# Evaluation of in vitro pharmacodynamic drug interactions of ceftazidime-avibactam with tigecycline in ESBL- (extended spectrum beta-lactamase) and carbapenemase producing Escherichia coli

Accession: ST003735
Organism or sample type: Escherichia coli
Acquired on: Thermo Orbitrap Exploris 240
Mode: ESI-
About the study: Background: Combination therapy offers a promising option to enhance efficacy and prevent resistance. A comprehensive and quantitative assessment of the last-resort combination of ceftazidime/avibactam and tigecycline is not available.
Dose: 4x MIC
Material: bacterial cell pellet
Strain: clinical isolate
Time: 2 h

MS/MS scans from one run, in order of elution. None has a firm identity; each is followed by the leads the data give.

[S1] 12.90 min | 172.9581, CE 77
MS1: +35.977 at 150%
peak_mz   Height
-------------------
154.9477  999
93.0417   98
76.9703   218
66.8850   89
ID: Reads as inorganic or metal-containing ion.

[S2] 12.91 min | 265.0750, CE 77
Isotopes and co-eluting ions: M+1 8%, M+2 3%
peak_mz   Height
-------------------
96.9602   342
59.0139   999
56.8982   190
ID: Ion formula probably C10H17O6S-.
Assigned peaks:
- 96.9602 HO4S-
- 59.0139 C2H3O2-

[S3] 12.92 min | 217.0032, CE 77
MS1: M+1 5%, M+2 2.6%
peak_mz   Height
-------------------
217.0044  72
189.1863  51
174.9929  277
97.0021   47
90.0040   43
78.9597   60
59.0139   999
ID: Mass differences fit C2H2O to 174.9929. Candidate ion formulas, none certain: C4H11O6P2-, score 0.16.

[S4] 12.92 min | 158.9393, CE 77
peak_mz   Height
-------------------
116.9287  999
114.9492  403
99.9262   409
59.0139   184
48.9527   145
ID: Reads as inorganic or metal-containing ion.

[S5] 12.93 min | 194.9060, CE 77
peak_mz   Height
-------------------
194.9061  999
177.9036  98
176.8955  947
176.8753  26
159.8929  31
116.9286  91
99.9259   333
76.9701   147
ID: Reads as inorganic or metal-containing ion.

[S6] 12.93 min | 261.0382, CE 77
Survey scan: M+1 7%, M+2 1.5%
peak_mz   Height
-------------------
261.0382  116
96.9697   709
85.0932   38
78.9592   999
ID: [M-H]- of C6H15O9P; best candidate, uncertain: Sorbitol-6-phosphate, O=P(O)(O)OCC(O)C(O)C(O)C(O)CO. Likely class: Organic phosphoric acids and derivatives.
Assigned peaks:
- 261.0382 C6H14O9P- precursor
- 96.9697 H2O4P-
- 78.9592 O3P-
Structure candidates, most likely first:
- 0.57 Sorbitol-6-phosphate, O=P(O)(O)OCC(O)C(O)C(O)C(O)CO as [M-H]-
- 0.06 glucitol 3-phosphate, O=P(O)(O)OC(C(O)CO)C(O)C(O)CO as [M-H]-
- 0.03 erythritol 4-phosphate, O=P(O)(O)OCC(O)C(O)CO as [M+CH3COO]-
- 0.34 none of these

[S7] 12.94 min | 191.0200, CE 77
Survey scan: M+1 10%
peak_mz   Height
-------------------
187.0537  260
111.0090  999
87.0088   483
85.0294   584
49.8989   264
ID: [M-H]- of C6H8O7; a weak lead is Citric acid, O=C(O)CC(O)(CC(=O)O)C(=O)O or something close to it.
Assigned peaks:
- 111.0090 C5H3O3- (loss of CH4O4)
- 87.0088 C3H3O3-
- 85.0294 C4H5O2-
Structure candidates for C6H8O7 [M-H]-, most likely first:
- 0.48 Citric acid, O=C(O)CC(O)(CC(=O)O)C(=O)O
- 0.11 2-(dioxiran-3-ylmethyl)-2-hydroxybutanedioic acid, O=C(O)CC(O)(CC1OO1)C(=O)O
- 0.05 Glucaro-1,4-lactone, O=C1OC(C(O)C(=O)O)C(O)C1O
- 0.04 Isocitric acid, O=C(O)CC(C(=O)O)C(O)C(=O)O
- 0.32 none of these

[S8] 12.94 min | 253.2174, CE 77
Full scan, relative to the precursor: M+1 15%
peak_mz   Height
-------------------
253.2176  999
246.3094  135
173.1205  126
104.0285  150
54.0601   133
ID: Ion formula C16H29O2-; adduct and structure open.

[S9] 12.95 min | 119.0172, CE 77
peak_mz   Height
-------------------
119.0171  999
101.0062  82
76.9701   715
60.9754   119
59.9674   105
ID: Ion formula probably C4H7O2S-. Likely class: Sulfonyls.
Assigned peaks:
- 119.0171 C4H7O2S- precursor
- 101.0062 C4H5OS- (loss of H2O)
- 76.9701 CHO2S- (loss of C3H6)
- 60.9754 CHOS- (loss of C3H6O)

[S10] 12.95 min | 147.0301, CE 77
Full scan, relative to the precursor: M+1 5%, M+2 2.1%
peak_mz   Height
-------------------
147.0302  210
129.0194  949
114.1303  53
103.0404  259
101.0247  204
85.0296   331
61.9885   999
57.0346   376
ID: Ion formula C5H7O5-; adduct and structure open. Likely class: Hydroxy acids and derivatives.
Assigned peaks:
- 147.0302 C5H7O5- precursor
- 129.0194 C5H5O4- (loss of H2O)
- 103.0404 C4H7O3- (loss of CO2)
- 101.0247 C4H5O3- (loss of CH2O2)
- 85.0296 C4H5O2- (loss of CH2O3)
- 57.0346 C3H5O- (loss of C2H2O4)

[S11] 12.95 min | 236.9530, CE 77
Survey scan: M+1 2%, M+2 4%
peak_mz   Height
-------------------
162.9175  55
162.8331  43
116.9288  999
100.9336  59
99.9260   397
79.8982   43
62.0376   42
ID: Reads as inorganic or metal-containing ion. This scan alone may not settle the call.

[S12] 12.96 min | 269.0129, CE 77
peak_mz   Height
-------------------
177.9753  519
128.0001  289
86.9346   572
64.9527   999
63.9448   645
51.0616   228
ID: Reads as inorganic or metal-containing ion.

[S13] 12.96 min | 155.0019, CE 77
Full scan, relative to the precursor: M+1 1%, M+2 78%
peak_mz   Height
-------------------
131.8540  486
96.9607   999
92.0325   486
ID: C3H7O5S-; most likely C3H8O5S as [M-H]-. No structure assigned.
Assigned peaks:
- 96.9607 HO4S- (loss of C3H6O)

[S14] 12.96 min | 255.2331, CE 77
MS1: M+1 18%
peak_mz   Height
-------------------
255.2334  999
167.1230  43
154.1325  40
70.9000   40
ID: Ion formula C16H31O2-; adduct and structure open.

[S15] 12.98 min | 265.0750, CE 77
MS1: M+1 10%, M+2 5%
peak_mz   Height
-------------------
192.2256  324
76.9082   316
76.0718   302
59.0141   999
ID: C10H17O6S-; most likely C10H18O6S as [M-H]-. No structure assigned. This scan alone may not settle the call.
Assigned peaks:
- 59.0141 C2H3O2-

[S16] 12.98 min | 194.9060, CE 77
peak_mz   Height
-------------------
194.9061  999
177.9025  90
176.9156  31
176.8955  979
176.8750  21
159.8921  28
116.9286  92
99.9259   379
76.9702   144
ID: Reads as inorganic or metal-containing ion.

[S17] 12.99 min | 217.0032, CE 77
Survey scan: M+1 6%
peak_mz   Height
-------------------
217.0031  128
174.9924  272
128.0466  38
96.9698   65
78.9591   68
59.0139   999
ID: Mass differences fit C2H2O to 174.9924. Candidate ion formulas, none certain: C4H11O6P2-, score 0.14.

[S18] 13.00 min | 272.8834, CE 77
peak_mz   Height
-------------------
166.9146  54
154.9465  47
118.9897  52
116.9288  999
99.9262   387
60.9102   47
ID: Reads as inorganic or metal-containing ion.

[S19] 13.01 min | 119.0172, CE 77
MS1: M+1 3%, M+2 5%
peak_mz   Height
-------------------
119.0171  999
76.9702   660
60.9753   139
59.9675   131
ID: Ion formula probably C4H7O2S-. Likely class: Sulfonyls.
Assigned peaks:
- 119.0171 C4H7O2S- precursor
- 76.9702 CHO2S- (loss of C3H6)
- 60.9753 CHOS- (loss of C3H6O)
